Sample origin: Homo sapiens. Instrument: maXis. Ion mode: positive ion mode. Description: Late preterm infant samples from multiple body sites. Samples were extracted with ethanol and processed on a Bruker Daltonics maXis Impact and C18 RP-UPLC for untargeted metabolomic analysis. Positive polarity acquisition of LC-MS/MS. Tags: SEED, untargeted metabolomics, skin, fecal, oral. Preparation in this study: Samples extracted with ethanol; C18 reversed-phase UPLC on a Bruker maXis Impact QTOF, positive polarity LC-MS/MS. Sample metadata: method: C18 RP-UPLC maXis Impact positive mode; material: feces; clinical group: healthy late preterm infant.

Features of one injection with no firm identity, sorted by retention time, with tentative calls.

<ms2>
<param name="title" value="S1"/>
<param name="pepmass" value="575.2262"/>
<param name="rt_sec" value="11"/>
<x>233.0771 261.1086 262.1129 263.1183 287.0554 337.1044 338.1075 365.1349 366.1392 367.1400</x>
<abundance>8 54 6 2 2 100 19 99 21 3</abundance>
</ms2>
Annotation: C31H36NaO9+; most likely C31H36O9 as [M+Na]+. No structure assigned.
Peak assignments: 261.1086 = C13H18NaO4+; 233.0771 = C11H14NaO4+

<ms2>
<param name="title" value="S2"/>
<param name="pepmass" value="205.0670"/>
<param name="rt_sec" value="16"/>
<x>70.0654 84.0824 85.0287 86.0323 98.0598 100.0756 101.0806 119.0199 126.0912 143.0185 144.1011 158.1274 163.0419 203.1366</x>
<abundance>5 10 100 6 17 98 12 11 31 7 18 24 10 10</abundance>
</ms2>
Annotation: Best ion formula, uncertain: C6H14NaO6+. This scan alone may not settle the call. Much of the strong signal is not assigned to this ion.

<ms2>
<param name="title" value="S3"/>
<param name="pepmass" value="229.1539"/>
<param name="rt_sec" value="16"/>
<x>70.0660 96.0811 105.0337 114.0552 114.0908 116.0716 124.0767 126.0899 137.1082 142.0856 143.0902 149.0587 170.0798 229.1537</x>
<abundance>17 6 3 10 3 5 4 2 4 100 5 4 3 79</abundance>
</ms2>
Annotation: Tentatively Tmap, CC(C(=O)N1CCCC1C(=O)[O-])[N+](C)(C)C (C11H21N2O3, [M]+).
Ranked candidates: Tmap, CC(C(=O)N1CCCC1C(=O)[O-])[N+](C)(C)C as [M]+: 0.66; C[N+](C)(C)CCC(=O)N1CCCC1C(=O)O as [M]+ (in silico): 0.03; none of these: 0.31
Peak assignments: 229.1537 = precursor; 142.0856 = C7H12NO2+ loss of C4H9NO; 124.0767 = C7H10NO+; 116.0716 = C5H10NO2+; 114.0552 = C5H8NO2+; 96.0811 = C6H10N+; 70.0660 = C4H8N+

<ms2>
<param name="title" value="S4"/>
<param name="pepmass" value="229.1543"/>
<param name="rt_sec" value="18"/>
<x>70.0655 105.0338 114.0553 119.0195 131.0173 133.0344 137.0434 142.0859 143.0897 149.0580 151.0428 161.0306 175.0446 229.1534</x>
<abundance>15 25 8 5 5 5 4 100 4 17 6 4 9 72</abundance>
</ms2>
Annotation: Tentatively Tmap, CC(C(=O)N1CCCC1C(=O)[O-])[N+](C)(C)C (C11H21N2O3, [M]+). This scan alone may not settle the call.
Ranked candidates: Tmap, CC(C(=O)N1CCCC1C(=O)[O-])[N+](C)(C)C as [M]+: 0.59; C[N+](C)(C)CCC(=O)N1CCCC1C(=O)O as [M]+ (in silico): 0.03; none of these: 0.38
Peak assignments: 229.1534 = precursor; 142.0859 = C7H12NO2+ loss of C4H9NO; 114.0553 = C5H8NO2+; 105.0338 = C7H5O+; 70.0655 = C4H8N+

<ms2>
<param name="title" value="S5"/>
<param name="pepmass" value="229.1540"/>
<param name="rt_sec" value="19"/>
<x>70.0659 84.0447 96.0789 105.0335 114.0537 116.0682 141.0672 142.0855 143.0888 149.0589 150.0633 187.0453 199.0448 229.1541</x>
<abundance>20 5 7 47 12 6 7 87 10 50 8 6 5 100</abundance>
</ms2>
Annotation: The ion is C11H21N2O3+. This scan alone may not settle the call.
Ranked candidates: Tmap, CC(C(=O)N1CCCC1C(=O)[O-])[N+](C)(C)C as [M]+: 0.30; C[N+](C)(C)CCC(=O)N1CCCC1C(=O)O as [M]+ (in silico): 0.03; none of these: 0.67
Peak assignments: 229.1541 = precursor; 142.0855 = C7H12NO2+ loss of C4H9NO; 141.0672 = C6H9N2O2+ loss of C5H12O; 114.0537 = C5H8NO2+; 105.0335 = C7H5O+; 96.0789 = C6H10N+; 84.0447 = C4H6NO+; 70.0659 = C4H8N+

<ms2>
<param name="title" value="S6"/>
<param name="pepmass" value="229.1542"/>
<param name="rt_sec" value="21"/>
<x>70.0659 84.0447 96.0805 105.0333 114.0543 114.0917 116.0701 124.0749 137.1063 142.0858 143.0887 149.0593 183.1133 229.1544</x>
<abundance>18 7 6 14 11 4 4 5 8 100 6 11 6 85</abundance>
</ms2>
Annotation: Tentatively Tmap, CC(C(=O)N1CCCC1C(=O)[O-])[N+](C)(C)C (C11H21N2O3, [M]+).
Ranked candidates: Tmap, CC(C(=O)N1CCCC1C(=O)[O-])[N+](C)(C)C as [M]+: 0.64; C[N+](C)(C)CCC(=O)N1CCCC1C(=O)O as [M]+ (in silico): 0.03; none of these: 0.33
Peak assignments: 229.1544 = precursor; 183.1133 = C9H15N2O2+ loss of C2H6O; 142.0858 = C7H12NO2+ loss of C4H9NO; 137.1063 = C8H13N2+ loss of C3H8O3; 124.0749 = C7H10NO+; 116.0701 = C5H10NO2+; 114.0543 = C5H8NO2+; 105.0333 = C7H5O+; 96.0805 = C6H10N+; 84.0447 = C4H6NO+; 70.0659 = C4H8N+

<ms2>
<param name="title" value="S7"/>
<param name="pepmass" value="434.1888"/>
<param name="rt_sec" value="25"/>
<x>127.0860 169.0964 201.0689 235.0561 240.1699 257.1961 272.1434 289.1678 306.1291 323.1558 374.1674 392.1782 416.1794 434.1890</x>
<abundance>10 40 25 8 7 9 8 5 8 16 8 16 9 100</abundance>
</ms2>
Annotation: C17H32N5O4S2+; most likely C17H31N5O4S2 as [M+H]+. No structure assigned. This scan alone may not settle the call.
Peak assignments: 434.1890 = precursor; 416.1794 = C17H30N5O3S2+ loss of H2O; 392.1782 = C15H30N5O3S2+ loss of C2H2O; 374.1674 = C15H28N5O2S2+ loss of C2H4O2; 272.1434 = C12H22N3O2S+; 257.1961 = C12H25N4O2+; 240.1699 = C12H22N3O2+; 169.0964 = C8H13N2O2+; 127.0860 = C6H11N2O+

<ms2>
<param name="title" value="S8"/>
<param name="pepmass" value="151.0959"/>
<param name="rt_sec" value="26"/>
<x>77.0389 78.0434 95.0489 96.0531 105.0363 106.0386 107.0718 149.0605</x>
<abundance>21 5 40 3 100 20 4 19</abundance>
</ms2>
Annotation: The ion is C6H15O4+. Much of the strong signal is not assigned to this ion.

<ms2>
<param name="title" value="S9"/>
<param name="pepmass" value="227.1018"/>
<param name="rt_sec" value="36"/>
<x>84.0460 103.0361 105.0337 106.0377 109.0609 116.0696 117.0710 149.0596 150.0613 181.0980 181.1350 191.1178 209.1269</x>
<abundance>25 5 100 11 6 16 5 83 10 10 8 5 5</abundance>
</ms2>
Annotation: C10H15N2O4+; most likely C10H14N2O4 as [M+H]+. No structure assigned. Likely class: Carboxylic acids and derivatives. This scan alone may not settle the call.
Ranked candidates for C10H14N2O4 [M+H]+: Cyclo(Pro-Glu), O=C(O)CCC1NC(=O)C2CCCN2C1=O: 0.30; none of these: 0.70
Peak assignments: 181.0980 = C9H13N2O2+ loss of CH2O2; 149.0596 = C9H9O2+ loss of CH6N2O2; 116.0696 = C5H10NO2+; 109.0609 = C2H9N2O3+; 105.0337 = C7H5O+; 84.0460 = C4H6NO+

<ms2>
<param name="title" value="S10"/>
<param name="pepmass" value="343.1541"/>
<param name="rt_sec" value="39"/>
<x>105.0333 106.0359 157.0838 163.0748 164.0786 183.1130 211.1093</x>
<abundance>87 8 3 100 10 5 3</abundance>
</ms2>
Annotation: Tentatively Di(propylene glycol) dibenzoate, CC(COCC(C)OC(=O)c1ccccc1)OC(=O)c1ccccc1 (C20H22O5, [M+H]+). Likely class: Benzene and substituted derivatives.
Ranked candidates for C20H22O5 [M+H]+: Di(propylene glycol) dibenzoate, CC(COCC(C)OC(=O)c1ccccc1)OC(=O)c1ccccc1: 0.61; 2-(2-benzoyloxypropoxy)propyl benzoate, CC(COC(=O)c1ccccc1)OCC(C)OC(=O)c1ccccc1: 0.11; 3-(3-benzoyloxypropoxy)propyl benzoate, O=C(OCCCOCCCOC(=O)c1ccccc1)c1ccccc1: 0.10; 2-(1-benzoyloxypropan-2-yloxy)propyl benzoate, CC(COC(=O)c1ccccc1)OC(C)COC(=O)c1ccccc1: 0.09; none of these: 0.09
Peak assignments: 163.0748 = C10H11O2+; 105.0333 = C7H5O+

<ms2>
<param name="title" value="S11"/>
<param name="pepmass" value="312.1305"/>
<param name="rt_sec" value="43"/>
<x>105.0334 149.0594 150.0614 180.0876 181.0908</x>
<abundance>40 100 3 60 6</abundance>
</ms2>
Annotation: Tentatively N2,N2-Dimethylguanosine, CN(C)c1nc2c(ncn2C2OC(CO)C(O)C2O)c(=O)[nH]1 (C12H17N5O5, [M+H]+). Likely class: Purine nucleosides.
Ranked candidates for C12H17N5O5 [M+H]+: N2,N2-Dimethylguanosine, CN(C)c1nc2c(ncn2C2OC(CO)C(O)C2O)c(=O)[nH]1: 0.68; none of these: 0.32
Peak assignments: 180.0876 = C7H10N5O+; 149.0594 = C9H9O2+; 105.0334 = C7H5O+

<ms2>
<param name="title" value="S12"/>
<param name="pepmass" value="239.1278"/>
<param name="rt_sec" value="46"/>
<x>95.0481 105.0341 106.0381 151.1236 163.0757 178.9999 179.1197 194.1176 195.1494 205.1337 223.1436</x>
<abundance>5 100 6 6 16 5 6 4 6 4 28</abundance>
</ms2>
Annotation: C13H19O4+; most likely C13H18O4 as [M+H]+. No structure assigned. Likely class: Benzene and substituted derivatives. This scan alone may not settle the call.
Peak assignments: 163.0757 = C10H11O2+ loss of C3H8O2; 105.0341 = C7H5O+; 95.0481 = C6H7O+

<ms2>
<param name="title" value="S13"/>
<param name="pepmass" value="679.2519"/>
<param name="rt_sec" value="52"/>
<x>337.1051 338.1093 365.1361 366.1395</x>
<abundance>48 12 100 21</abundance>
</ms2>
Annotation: Candidate ion formulas, none certain: C40H39O10+ 0.16.

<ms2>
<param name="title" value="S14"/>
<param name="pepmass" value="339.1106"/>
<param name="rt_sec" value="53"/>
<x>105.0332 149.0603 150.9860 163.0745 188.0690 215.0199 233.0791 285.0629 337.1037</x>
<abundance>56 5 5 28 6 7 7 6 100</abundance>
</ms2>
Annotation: [M+Na]+ of C18H18O5, probably Diethylene glycol dibenzoate, O=C(OCCOCCOC(=O)c1ccccc1)c1ccccc1. The selected precursor is its M+2 isotope peak.

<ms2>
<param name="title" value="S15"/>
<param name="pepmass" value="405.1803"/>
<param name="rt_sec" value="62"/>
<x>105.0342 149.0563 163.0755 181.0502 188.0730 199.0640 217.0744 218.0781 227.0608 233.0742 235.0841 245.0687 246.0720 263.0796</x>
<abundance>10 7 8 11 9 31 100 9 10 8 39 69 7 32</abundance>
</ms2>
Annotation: Candidate ion formulas, none certain: C16H29N4O6S+ 0.08.

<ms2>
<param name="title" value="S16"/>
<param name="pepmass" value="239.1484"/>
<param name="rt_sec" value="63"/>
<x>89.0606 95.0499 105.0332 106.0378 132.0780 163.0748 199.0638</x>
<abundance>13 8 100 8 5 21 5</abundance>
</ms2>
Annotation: Best ion formula, uncertain: C10H23O6+. Another ion of the same compound would help confirm this.
Peak assignments: 105.0332 = C7H5O+; 95.0499 = C6H7O+; 89.0606 = C4H9O2+

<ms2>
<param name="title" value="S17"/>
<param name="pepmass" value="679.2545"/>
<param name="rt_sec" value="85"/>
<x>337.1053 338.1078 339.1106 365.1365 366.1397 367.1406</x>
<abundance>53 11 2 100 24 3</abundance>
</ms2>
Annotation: Candidate ion formulas, none certain: C40H39O10+ 0.17.

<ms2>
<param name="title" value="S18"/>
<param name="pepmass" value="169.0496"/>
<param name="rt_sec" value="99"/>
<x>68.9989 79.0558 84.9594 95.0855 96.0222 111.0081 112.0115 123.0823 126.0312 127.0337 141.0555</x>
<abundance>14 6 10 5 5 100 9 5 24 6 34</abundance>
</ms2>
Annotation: Tentatively 2,6-Dimethoxyquinone, COC1=CC(=O)C=C(OC)C1=O (C8H8O4, [M+H]+). Likely class: Organooxygen compounds.
Ranked candidates for C8H8O4 [M+H]+: 2,6-Dimethoxyquinone, COC1=CC(=O)C=C(OC)C1=O: 0.60; 2,5-Dimethoxy-1,4-benzoquinone, COC1=CC(=O)C(OC)=CC1=O: 0.14; 4,5-dimethoxycyclohexa-3,5-diene-1,2-dione, COC1=CC(=O)C(=O)C=C1OC: 0.05; 3,5-dimethoxycyclohexa-3,5-diene-1,2-dione, COC1=CC(=O)C(=O)C(OC)=C1: 0.04; none of these: 0.17
Peak assignments: 141.0555 = C7H9O3+ loss of CO; 111.0081 = C5H3O3+ loss of C3H6O; 79.0558 = C6H7+ loss of C2H2O4

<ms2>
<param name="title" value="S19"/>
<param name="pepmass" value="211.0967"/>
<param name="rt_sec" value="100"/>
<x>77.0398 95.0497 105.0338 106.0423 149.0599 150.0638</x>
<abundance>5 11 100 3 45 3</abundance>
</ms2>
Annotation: [M+H]+ of C11H14O4, probably 2-(2-Hydroxyethoxy)ethyl benzoate, O=C(OCCOCCO)c1ccccc1. Likely class: Benzene and substituted derivatives.
Ranked candidates for C11H14O4 [M+H]+: 2-(2-Hydroxyethoxy)ethyl benzoate, O=C(OCCOCCO)c1ccccc1: 0.74; none of these: 0.26
Peak assignments: 149.0599 = C9H9O2+ (*CCOC(=O)c1ccccc1); 105.0338 = C7H5O+ benzoyl; 95.0497 = C6H7O+; 77.0398 = C6H5+ phenyl

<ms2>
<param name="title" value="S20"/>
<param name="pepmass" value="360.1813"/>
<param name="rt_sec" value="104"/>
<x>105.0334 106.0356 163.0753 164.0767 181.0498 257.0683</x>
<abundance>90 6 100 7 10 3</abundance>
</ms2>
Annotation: Tentatively Di(propylene glycol) dibenzoate, CC(COCC(C)OC(=O)c1ccccc1)OC(=O)c1ccccc1 (C20H22O5, [M+NH4]+). Likely class: Benzene and substituted derivatives.
Ranked candidates for C20H22O5 [M+NH4]+: Di(propylene glycol) dibenzoate, CC(COCC(C)OC(=O)c1ccccc1)OC(=O)c1ccccc1: 0.63; 2-(2-benzoyloxypropoxy)propyl benzoate, CC(COC(=O)c1ccccc1)OCC(C)OC(=O)c1ccccc1: 0.14; 2-(1-benzoyloxypropan-2-yloxy)propyl benzoate, CC(COC(=O)c1ccccc1)OC(C)COC(=O)c1ccccc1: 0.06; 3-(3-benzoyloxypropoxy)propyl benzoate, O=C(OCCCOCCCOC(=O)c1ccccc1)c1ccccc1: 0.04; none of these: 0.13
Peak assignments: 181.0498 = C9H9O4+; 163.0753 = C10H11O2+; 105.0334 = C7H5O+

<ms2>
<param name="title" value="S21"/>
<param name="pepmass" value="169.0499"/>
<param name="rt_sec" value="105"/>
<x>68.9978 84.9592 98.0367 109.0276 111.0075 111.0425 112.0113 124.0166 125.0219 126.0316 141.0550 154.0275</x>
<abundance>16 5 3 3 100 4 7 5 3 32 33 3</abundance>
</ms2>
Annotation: Tentatively 2,6-Dimethoxyquinone, COC1=CC(=O)C=C(OC)C1=O (C8H8O4, [M+H]+). Likely class: Organooxygen compounds.
Ranked candidates for C8H8O4 [M+H]+: 2,6-Dimethoxyquinone, COC1=CC(=O)C=C(OC)C1=O: 0.60; 2,5-Dimethoxy-1,4-benzoquinone, COC1=CC(=O)C(OC)=CC1=O: 0.14; 4,5-dimethoxycyclohexa-3,5-diene-1,2-dione, COC1=CC(=O)C(=O)C=C1OC: 0.05; 3,5-dimethoxycyclohexa-3,5-diene-1,2-dione, COC1=CC(=O)C(=O)C(OC)=C1: 0.04; none of these: 0.17
Peak assignments: 141.0550 = C7H9O3+ loss of CO; 111.0425 = C6H7O2+ loss of C2H2O2; 111.0075 = C5H3O3+ loss of C3H6O; 68.9978 = C3HO2+

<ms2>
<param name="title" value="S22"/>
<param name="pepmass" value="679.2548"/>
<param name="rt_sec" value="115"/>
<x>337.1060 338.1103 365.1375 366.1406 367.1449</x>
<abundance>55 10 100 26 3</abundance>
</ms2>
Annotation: Candidate ion formulas, none certain: C40H39O10+ 0.20.

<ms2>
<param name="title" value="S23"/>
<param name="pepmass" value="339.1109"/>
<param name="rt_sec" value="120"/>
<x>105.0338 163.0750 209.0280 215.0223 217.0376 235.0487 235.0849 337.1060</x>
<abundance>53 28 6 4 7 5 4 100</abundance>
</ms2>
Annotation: Tentatively Diethylene glycol dibenzoate, O=C(OCCOCCOC(=O)c1ccccc1)c1ccccc1 (C18H18O5, [M+Na]+). The selected precursor is its M+2 isotope peak.

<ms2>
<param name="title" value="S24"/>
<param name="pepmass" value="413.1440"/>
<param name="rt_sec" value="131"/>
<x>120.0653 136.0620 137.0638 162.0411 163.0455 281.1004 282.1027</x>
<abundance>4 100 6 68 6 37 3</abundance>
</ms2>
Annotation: Reads as metal adduct ion.

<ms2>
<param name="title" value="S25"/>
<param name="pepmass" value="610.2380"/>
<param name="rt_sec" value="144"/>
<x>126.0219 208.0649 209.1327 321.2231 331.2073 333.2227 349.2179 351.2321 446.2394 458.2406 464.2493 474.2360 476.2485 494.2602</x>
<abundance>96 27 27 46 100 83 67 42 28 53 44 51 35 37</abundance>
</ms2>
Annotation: C26H44NO11S2+; most likely C26H43NO11S2 as [M+H]+. No structure assigned. Another ion of the same compound would help confirm this.
Peak assignments: 209.1327 = C16H17+; 208.0649 = C7H14NO4S+; 126.0219 = C2H8NO3S+

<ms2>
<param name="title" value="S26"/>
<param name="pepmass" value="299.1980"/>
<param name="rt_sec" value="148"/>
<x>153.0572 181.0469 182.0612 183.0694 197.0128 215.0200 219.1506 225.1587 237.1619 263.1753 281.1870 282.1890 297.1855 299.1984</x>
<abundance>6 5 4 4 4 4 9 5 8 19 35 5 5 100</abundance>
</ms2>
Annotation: Candidate ion formulas, none certain: C15H27N2O4+ 0.40. Losses from the precursor: H2O to 281.1870, 2 H2O to 263.1753.

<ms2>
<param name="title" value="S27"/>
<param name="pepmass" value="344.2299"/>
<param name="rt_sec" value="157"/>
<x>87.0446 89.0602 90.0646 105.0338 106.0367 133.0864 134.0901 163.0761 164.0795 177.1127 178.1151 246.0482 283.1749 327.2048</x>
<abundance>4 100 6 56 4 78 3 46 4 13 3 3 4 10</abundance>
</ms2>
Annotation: [M+NH4]+ of C14H30O8, probably heptaethylene glycol, OCCOCCOCCOCCOCCOCCOCCO. Likely class: Organooxygen compounds.
Ranked candidates for C14H30O8 [M+NH4]+: heptaethylene glycol, OCCOCCOCCOCCOCCOCCOCCO: 0.88; none of these: 0.12
Peak assignments: 327.2048 = C14H31O8+ loss of NH3; 177.1127 = C8H17O4+ (*CCOCCOCCOCCO); 163.0761 = C10H11O2+; 133.0864 = C6H13O3+ (*CCOCCOCCO); 105.0338 = C7H5O+; 89.0602 = C4H9O2+ (*CCOCCO); 87.0446 = C4H7O2+

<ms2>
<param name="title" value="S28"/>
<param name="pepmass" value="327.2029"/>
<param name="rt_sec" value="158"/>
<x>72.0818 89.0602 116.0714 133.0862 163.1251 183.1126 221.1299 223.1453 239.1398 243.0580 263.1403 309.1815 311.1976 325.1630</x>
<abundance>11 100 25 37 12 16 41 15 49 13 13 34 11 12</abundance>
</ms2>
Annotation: C15H27N4O4+; most likely C15H26N4O4 as [M+H]+. No structure assigned. This scan alone may not settle the call.
Ranked candidates for C15H26N4O4 [M+H]+: CC=C(N)C(=O)N1CCCC1C(=O)NC(CCCCN)C(=O)O (in silico): 0.11; none of these: 0.89
Peak assignments: 263.1403 = C14H19N2O3+ loss of CH8N2O; 239.1398 = C12H19N2O3+ loss of C3H8N2O; 223.1453 = C12H19N2O2+; 221.1299 = C12H17N2O2+; 183.1126 = C9H15N2O2+; 116.0714 = C5H10NO2+; 72.0818 = C4H10N+

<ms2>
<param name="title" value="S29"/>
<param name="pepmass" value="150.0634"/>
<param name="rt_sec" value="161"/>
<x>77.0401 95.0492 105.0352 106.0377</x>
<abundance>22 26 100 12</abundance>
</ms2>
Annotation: The ion is C9H9O2+. The selected precursor is its M+1 isotope peak.
